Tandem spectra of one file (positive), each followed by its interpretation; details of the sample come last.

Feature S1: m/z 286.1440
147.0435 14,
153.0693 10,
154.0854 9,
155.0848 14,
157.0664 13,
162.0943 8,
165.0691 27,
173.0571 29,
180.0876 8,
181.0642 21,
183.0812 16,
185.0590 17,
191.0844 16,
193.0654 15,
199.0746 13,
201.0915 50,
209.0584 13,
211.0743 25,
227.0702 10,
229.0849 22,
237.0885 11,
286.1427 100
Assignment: Likely formula C17H19NO3 ([M+H]+, ion C17H20NO3+). Elutes at 1.3 min.

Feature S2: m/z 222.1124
146.0598 6 "C9H8NO+ (loss of C3H8O2)",
146.0936 2,
147.0668 100 "C9H9NO+•",
147.0928 4,
148.0717 11,
148.1117 3,
160.0750 47 "C10H10NO+ (loss of C2H6O2)",
161.0829 44 "C10H11NO+•",
162.0871 6,
162.1298 2,
163.0859 6,
164.0684 2,
164.1423 3,
174.0904 5 "C11H12NO+ (loss of CH4O2)",
175.1212 3,
176.0685 4,
176.1066 16 "C11H14NO+ (loss of CH2O2)",
177.1098 3,
189.0809 3,
190.0835 4,
204.1003 8 "C12H14NO2+ (loss of H2O)",
222.1115 3 "C12H16NO3+ precursor"
Assignment: Likely formula C12H15NO3 ([M+H]+, ion C12H16NO3+). Confidence 0.89. Elutes at 1.9 min.

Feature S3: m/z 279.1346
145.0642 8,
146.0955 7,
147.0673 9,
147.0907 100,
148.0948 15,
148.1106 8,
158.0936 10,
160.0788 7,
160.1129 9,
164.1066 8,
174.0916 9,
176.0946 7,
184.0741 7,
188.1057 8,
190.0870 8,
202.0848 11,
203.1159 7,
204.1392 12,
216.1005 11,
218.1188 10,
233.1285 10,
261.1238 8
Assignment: Tentative formulas, best first: C14H19N2O4+ 0.76. The first would be C14H18N2O4 as [M+H]+. Assuming C14H19N2O4+: assigned ions: 261.1238 C14H17N2O3+, 233.1285 C13H17N2O2+, 216.1005 C13H14NO2+, 202.0848 C12H12NO2+, 188.1057 C12H14NO+, 184.0741 C12H10NO+, 174.0916 C11H12NO+, 164.1066 C10H14NO+, 148.1106 C10H14N+, 147.0907 C9H11N2+, 146.0955 C10H12N+, 145.0642 C10H9O+. Elutes at 2.4 min.

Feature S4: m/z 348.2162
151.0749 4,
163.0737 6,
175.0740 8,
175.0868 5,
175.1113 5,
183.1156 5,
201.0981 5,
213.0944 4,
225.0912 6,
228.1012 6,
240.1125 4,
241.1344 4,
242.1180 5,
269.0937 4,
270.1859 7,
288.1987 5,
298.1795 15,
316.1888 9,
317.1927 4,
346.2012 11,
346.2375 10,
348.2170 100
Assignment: Ion formula C20H30NO4+; adduct and structure open. Elutes at 3.1 min.

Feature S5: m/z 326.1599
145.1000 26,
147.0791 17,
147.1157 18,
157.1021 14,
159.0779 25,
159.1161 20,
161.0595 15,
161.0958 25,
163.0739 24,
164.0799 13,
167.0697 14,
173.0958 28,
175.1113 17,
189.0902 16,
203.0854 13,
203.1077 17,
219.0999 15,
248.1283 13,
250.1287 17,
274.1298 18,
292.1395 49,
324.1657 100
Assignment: Reads as metal adduct ion. Confidence 0.56. Elutes at 3.4 min.

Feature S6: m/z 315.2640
145.0624 6,
147.0793 15 "C10H11O+",
149.0953 14 "C10H13O+",
151.0743 9 "C9H11O2+",
155.1419 35 "C10H19O+",
157.0999 12 "C12H13+",
159.1145 7,
161.0959 9 "C11H13O+",
165.0916 6,
171.1157 10 "C13H15+",
173.0953 7 "C12H13O+",
173.1322 9 "C13H17+",
175.0753 9,
179.0680 13,
189.0901 7,
189.1620 7,
193.0855 13,
197.1319 6,
203.1042 7,
212.2005 100 "C13H26NO+",
213.2023 17,
302.0414 8
Assignment: Tentative composition C17H35N2O3+. Confidence 0.57. Elutes at 6.0 min.
Possible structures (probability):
  30% 2-[3-(decanoylamino)propyl-dimethylazaniumyl]acetate, CCCCCCCCCC(=O)NCCC[N+](C)(C)CC(=O)[O-] as [M+H]+
  3% carboxymethyl-[3-(decanoylamino)propyl]-dimethylazanium, CCCCCCCCCC(=O)NCCC[N+](C)(C)CC(=O)O as [M]+
  67% not listed

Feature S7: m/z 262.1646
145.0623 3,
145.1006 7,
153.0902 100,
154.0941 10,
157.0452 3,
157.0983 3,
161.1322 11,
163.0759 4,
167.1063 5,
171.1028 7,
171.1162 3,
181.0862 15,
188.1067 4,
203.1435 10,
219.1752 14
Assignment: Tentative formulas, best first: C12H24NO5+ 0.54. Assuming C12H24NO5+: fragments: 181.0862 C10H13O3+, 167.1063 C10H15O2+, 153.0902 C9H13O2+, 145.1006 C11H13+. Elutes at 6.0 min.

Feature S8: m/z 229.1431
146.0687 3,
148.0762 3,
149.1296 3,
150.0983 3,
151.1105 100 "C10H15O+ (loss of C2H6O3)",
152.1130 10,
153.1264 3,
161.0951 16 "C11H13O+ (loss of CH8O3)",
172.9550 2,
179.1073 13,
181.9507 2
Assignment: Tentative composition C12H21O4+. Another ion of the same compound would help confirm this. Confidence 0.72. Elutes at 6.2 min.

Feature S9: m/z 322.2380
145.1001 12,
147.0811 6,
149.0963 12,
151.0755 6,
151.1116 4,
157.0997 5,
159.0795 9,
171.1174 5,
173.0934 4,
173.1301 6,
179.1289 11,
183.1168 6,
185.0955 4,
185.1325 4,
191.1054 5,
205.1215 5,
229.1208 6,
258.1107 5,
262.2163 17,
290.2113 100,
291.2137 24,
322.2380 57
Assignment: Losses from the precursor: CH4O to 290.2113, C2H4O2 to 262.2163. Tentative formulas, best first: C19H32NO3+ 0.78. The first would be C19H31NO3 as [M+H]+. Assuming C19H32NO3+: peaks explained: 290.2113 C18H28NO2+, 262.2163 C17H28NO+, 205.1215 C13H17O2+, 191.1054 C12H15O2+, 159.0795 C11H11O+, 157.0997 C12H13+, 151.1116 C10H15O+, 151.0755 C9H11O2+, 149.0963 C10H13O+, 145.1001 C11H13+. Elutes at 6.3 min.

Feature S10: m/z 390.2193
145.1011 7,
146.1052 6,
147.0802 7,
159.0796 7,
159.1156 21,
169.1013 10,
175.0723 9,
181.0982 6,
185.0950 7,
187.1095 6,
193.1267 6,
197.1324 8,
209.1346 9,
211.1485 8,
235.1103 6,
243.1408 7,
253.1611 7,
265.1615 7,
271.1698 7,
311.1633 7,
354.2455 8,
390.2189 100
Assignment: By mass alone: 169.1013 C13H13+, 159.1156 C12H15+, 145.1011 C11H13+. Elutes at 6.9 min.

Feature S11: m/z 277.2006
145.0647 6,
145.0977 10,
157.0999 11,
158.1091 5,
159.1159 9 "C12H15+",
171.1376 100 "C10H19O2+",
173.1488 6,
175.1096 7
Assignment: Tentative composition C14H29O5+. Confidence 0.51. Elutes at 7.5 min.
Possible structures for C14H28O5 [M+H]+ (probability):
  20% 2-[2-(2-hydroxyethoxy)ethoxy]ethyl octanoate, CCCCCCCC(=O)OCCOCCOCCO
  80% not listed

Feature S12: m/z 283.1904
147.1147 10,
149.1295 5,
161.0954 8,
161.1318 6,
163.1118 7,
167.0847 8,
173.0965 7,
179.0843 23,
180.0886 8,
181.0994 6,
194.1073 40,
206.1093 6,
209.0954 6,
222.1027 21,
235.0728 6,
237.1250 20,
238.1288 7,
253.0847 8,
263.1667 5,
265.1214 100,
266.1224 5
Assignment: By mass alone: 163.1118 C11H15O+, 161.1318 C12H17+. Elutes at 8.1 min.

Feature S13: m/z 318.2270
145.1012 8 "C11H13+",
147.0793 4,
147.1156 10 "C11H15+",
149.0932 4,
149.1313 15 "C11H17+",
150.1330 5,
151.0737 4,
153.0884 3,
157.1007 6 "C12H13+",
159.1154 10 "C12H15+",
163.1470 32 "C12H19+",
164.1511 4,
173.1319 18 "C13H17+",
181.1579 100 "C12H21O+",
182.1607 10,
183.1133 4,
191.1422 7 "C13H19O+",
201.1259 11 "C14H17O+",
209.1528 29 "C13H21O2+",
219.1362 6 "C14H19O2+ (loss of C2H13NO3)",
237.1480 10 "C14H21O3+ (loss of C2H11NO2)",
255.1596 15
Assignment: Tentative composition C16H32NO5+. Confidence 0.60. Elutes at 9.0 min.

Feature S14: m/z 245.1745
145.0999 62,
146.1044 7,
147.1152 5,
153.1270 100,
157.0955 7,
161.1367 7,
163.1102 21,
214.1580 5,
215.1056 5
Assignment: Tentative formulas, best first: C13H25O4+ 0.65. The first would be C13H24O4 as [M+H]+. Assuming C13H25O4+: peaks explained: 153.1270 C10H17O+, 145.0999 C11H13+. Elutes at 9.2 min.

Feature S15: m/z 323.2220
147.1159 4,
149.0978 3,
151.1117 9 "C10H15O+",
151.1477 5 "C11H19+",
158.1074 3,
159.1141 3,
161.1318 3,
165.0908 100 "C10H13O2+",
166.0938 11,
177.1271 4,
179.1054 5 "C11H15O2+",
193.1236 12,
233.1901 3,
321.2159 3
Assignment: Likely formula C19H30O4 ([M+H]+, ion C19H31O4+). Confidence 0.85. Elutes at 10.1 min.

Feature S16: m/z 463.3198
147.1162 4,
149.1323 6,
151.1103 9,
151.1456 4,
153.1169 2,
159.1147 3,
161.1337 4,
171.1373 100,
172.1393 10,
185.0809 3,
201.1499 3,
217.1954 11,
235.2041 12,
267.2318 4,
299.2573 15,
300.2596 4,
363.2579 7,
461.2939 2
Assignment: By mass alone: 149.1323 C11H17+. Tentative formulas, best first: C23H47N2O5S+ 0.13. Elutes at 11.1 min.

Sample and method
Sample origin: Synechococcus sp.
Mass spectrometer: maXis
Material: seawater DOM plus 5 ug algae extract (low algae proportion)
Extract: PPL solid phase extract in 50% methanol
Method: positive mode, MS2, maXis
Data set: DOM LCMS Interlab Ring Trial - Lab 10
Keywords: Interlab DOM LCMS ring trial
Repository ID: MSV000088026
